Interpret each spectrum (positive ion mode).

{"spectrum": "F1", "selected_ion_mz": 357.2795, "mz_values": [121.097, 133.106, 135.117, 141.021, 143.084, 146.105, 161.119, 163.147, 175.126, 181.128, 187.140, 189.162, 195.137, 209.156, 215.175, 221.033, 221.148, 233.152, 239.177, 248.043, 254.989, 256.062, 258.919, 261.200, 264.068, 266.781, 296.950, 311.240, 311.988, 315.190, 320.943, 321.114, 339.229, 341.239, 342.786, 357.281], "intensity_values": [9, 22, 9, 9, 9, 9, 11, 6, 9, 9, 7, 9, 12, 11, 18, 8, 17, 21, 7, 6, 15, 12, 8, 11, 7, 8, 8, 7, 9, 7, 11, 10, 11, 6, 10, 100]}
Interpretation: The ion is C24H37O2+. This scan alone may not settle the call. Retention time: 228 s.

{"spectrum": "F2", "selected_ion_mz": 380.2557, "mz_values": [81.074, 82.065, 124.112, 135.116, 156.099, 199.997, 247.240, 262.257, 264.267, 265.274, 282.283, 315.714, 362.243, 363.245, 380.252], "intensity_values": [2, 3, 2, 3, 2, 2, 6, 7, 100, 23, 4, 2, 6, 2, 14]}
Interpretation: The ion is C18H39NO5P+. This scan alone may not settle the call. Retention time: 217 s.

{"spectrum": "F3", "selected_ion_mz": 304.2845, "mz_values": [88.063, 88.077, 102.055, 106.085, 113.061, 115.029, 115.112, 118.085, 122.081, 149.012, 163.025, 188.954, 199.168, 200.001, 227.199, 244.050, 254.155, 256.230, 256.264, 257.042, 257.267, 258.060, 259.133, 280.958, 286.272, 291.890, 302.271, 304.284], "intensity_values": [1, 1, 1, 1, 1, 1, 1, 2, 3, 1, 1, 1, 1, 1, 1, 1, 1, 1, 17, 1, 2, 1, 1, 1, 1, 1, 2, 100], "assignment": ["", "", "C4H8NO2+", "C4H12NO2+", "C6H9O2+", "", "C7H15O+", "C5H12NO2+", "C4H12NO3+", "", "", "", "", "", "C14H27O2+", "", "", "", "C16H34NO+", "", "", "", "", "", "C17H36NO2+", "", "", "C17H38NO3+ (precursor)"]}
Interpretation: Tentatively N,N-bis(2-hydroxyethyl)tridecan-1-amine oxide, CCCCCCCCCCCCC[N+]([O-])(CCO)CCO or a related isomer (C17H37NO3, [M+H]+). Likely class: Organonitrogen compounds. Retention time: 204 s.
Chance of each structure for C17H37NO3 [M+H]+: N,N-bis(2-hydroxyethyl)tridecan-1-amine oxide, CCCCCCCCCCCCC[N+]([O-])(CCO)CCO (0.37); not listed (0.63)

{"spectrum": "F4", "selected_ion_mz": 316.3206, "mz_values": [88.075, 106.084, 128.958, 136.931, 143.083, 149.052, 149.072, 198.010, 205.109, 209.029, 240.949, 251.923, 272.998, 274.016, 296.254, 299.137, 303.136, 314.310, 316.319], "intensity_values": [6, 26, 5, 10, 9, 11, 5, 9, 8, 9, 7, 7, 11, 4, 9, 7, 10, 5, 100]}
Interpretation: Best ion formula, uncertain: C19H42NO2+. Retention time: 231 s.

{"spectrum": "F5", "selected_ion_mz": 542.3277, "mz_values": [82.063, 123.113, 124.996, 149.012, 184.071, 267.268, 269.124, 313.020, 328.832, 339.830, 354.951, 371.225, 395.473, 406.052, 426.234, 428.295, 433.845, 438.191, 465.549, 468.807, 481.224, 489.491, 496.276, 498.493, 498.733, 503.844, 504.916, 507.499, 508.009, 516.507, 519.002, 519.492, 537.021, 540.309, 540.580, 542.320], "intensity_values": [7, 7, 6, 8, 100, 6, 6, 6, 6, 6, 7, 7, 11, 9, 8, 5, 8, 6, 10, 6, 7, 7, 5, 13, 9, 6, 6, 50, 6, 6, 8, 11, 8, 7, 6, 38], "assignment": ["", "", "", "", "", "C18H35O+", "", "", "", "", "", "", "", "", "", "C23H43NO4P+", "", "", "", "", "", "", "", "", "", "", "", "", "", "", "", "", "", "", "", "C28H49NO7P+ (precursor)"]}
Interpretation: The ion is C28H49NO7P+. Likely class: Glycerophospholipids. This scan alone may not settle the call. Retention time: 224 s.

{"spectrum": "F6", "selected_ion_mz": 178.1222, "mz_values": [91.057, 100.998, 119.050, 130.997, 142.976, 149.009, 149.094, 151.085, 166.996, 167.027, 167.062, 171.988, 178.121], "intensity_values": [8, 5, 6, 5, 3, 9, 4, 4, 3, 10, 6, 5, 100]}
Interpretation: Best ion formula, uncertain: C11H16NO+. Retention time: 224 s.

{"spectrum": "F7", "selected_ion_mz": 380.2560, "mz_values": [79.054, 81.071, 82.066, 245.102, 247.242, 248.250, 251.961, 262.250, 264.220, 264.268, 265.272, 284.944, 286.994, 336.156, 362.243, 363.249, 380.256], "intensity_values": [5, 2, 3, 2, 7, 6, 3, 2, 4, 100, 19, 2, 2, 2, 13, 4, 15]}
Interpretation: The ion is C18H39NO5P+. Retention time: 218 s.

{"spectrum": "F8", "selected_ion_mz": 542.3242, "mz_values": [86.095, 125.002, 126.100, 169.017, 184.073, 185.020, 185.070, 200.959, 226.959, 281.238, 308.165, 386.462, 396.980, 405.985, 411.060, 438.201, 440.899, 442.495, 452.475, 452.931, 478.662, 498.433, 498.503, 499.009, 507.504, 507.992, 509.482, 519.011, 520.015, 521.511, 540.043, 540.301, 540.362, 542.324], "intensity_values": [2, 5, 2, 2, 100, 2, 6, 2, 2, 3, 2, 3, 2, 2, 2, 3, 2, 2, 2, 4, 3, 2, 12, 5, 14, 5, 2, 5, 3, 2, 3, 3, 2, 70], "assignment": ["", "", "", "", "C5H15NO4P+", "", "", "", "", "", "", "", "", "", "", "", "", "", "", "", "", "", "", "", "", "", "", "", "", "", "", "", "", "C28H49NO7P+ (precursor)"]}
Interpretation: Likely formula C28H48NO7P ([M+H]+, ion C28H49NO7P+). Likely class: Glycerophospholipids. Retention time: 223 s.

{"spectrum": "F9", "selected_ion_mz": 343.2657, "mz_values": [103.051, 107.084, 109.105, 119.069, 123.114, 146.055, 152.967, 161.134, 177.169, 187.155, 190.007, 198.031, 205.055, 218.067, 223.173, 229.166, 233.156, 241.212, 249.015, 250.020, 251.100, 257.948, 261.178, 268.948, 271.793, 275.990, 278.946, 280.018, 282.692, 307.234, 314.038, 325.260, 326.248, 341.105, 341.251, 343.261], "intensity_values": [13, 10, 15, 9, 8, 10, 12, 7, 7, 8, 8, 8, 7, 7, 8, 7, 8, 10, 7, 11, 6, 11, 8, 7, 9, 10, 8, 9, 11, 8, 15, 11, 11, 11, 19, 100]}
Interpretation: Best ion formula, uncertain: C23H35O2+. This scan alone may not settle the call. Retention time: 208 s.

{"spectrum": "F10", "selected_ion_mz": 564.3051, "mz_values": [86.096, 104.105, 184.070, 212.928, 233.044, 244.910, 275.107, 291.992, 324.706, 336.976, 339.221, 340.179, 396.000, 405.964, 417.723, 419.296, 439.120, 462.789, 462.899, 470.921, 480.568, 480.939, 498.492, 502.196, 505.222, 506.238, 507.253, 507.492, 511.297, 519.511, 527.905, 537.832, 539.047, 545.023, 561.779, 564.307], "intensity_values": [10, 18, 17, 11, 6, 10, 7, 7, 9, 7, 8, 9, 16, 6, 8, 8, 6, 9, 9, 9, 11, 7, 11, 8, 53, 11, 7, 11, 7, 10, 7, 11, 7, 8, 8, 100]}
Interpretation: Best ion formula, uncertain: C28H48NNaO7P+. This scan alone may not settle the call. Retention time: 230 s.

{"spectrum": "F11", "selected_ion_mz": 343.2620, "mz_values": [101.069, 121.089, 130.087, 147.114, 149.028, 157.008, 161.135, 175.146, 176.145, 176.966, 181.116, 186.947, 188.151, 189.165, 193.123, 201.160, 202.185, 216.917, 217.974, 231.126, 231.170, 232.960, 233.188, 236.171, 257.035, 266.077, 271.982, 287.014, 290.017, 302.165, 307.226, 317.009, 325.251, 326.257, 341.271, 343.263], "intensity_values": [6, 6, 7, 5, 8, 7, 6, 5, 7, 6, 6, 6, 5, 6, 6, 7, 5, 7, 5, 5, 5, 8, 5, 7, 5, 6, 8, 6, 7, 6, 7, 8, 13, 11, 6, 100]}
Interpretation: Best ion formula, uncertain: C23H35O2+. Retention time: 207 s.

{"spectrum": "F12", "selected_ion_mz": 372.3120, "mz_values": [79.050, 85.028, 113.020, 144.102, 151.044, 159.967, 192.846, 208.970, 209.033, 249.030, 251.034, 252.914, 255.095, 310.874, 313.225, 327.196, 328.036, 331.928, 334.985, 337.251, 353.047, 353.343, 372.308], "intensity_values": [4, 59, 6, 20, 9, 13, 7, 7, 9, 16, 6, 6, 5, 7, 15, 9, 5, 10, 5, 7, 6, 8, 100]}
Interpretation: Best ion formula, uncertain: C21H42NO4+. Retention time: 238 s.

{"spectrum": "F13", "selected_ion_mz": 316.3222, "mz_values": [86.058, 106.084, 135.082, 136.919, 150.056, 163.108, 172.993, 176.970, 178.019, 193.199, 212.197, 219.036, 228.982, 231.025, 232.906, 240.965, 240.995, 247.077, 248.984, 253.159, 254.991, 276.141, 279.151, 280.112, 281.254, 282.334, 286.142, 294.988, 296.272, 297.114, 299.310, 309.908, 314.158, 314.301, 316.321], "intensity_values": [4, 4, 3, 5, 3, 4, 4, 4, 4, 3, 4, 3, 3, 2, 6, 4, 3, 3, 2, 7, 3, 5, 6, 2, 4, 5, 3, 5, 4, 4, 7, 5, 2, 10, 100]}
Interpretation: Best ion formula, uncertain: C19H42NO2+. This scan alone may not settle the call. Retention time: 236 s.

{"spectrum": "F14", "selected_ion_mz": 304.2841, "mz_values": [75.038, 88.073, 102.055, 118.085, 122.082, 124.874, 162.076, 182.938, 207.048, 217.131, 238.759, 250.983, 256.264, 257.264, 260.727, 261.146, 285.044, 287.299, 302.269, 304.284], "intensity_values": [1, 1, 1, 2, 3, 1, 1, 1, 1, 1, 1, 1, 17, 3, 1, 1, 1, 1, 1, 100], "assignment": ["", "", "", "C5H12NO2+", "C4H12NO3+", "", "", "", "", "", "", "", "C16H34NO+", "", "", "", "", "", "", "C17H38NO3+ (precursor)"]}
Interpretation: Best ion formula, uncertain: C17H38NO3+. This scan alone may not settle the call. Retention time: 203 s.

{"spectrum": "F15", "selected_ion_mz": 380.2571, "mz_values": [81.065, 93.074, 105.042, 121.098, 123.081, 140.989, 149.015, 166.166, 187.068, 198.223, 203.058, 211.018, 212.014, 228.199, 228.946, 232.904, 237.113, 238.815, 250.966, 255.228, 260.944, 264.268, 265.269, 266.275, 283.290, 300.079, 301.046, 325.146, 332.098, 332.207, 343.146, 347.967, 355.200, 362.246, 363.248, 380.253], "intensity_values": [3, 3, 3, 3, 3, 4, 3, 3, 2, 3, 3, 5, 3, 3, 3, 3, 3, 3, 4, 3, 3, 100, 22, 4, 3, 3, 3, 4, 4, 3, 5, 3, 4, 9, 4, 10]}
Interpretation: The ion is C18H39NO5P+. Retention time: 220 s.

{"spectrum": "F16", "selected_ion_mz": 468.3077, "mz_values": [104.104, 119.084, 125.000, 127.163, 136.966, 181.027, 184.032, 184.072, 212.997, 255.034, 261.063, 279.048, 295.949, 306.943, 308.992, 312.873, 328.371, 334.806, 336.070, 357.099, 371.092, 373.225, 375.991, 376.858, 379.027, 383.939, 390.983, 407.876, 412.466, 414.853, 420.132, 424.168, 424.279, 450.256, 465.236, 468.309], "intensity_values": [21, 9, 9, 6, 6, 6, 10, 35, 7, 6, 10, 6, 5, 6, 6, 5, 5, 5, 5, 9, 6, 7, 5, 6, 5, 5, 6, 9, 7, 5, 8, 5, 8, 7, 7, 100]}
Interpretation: Best ion formula, uncertain: C22H47NO7P+. Retention time: 222 s.

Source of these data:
Mass spectrometer: maXis
Study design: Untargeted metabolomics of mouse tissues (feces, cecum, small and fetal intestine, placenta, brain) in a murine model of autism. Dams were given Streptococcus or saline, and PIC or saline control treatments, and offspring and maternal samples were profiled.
Run type: pooled QC
Data set: CalTech murine model autism study
Tags: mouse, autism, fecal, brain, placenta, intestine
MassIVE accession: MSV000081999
